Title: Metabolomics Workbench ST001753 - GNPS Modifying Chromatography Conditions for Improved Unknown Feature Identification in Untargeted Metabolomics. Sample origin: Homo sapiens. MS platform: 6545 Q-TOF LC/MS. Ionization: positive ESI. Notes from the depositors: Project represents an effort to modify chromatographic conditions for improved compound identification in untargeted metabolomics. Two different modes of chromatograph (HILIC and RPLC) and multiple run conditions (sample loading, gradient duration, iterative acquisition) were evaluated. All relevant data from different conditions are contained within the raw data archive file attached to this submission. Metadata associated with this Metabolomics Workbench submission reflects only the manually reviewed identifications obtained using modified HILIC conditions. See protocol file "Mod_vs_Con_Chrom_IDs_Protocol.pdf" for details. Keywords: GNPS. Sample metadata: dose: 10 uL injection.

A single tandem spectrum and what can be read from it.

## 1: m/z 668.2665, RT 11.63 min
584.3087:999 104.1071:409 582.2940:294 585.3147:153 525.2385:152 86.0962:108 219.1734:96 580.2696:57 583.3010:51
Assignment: By mass alone: 104.1071 C5H14NO+, 86.0962 C5H12N+.
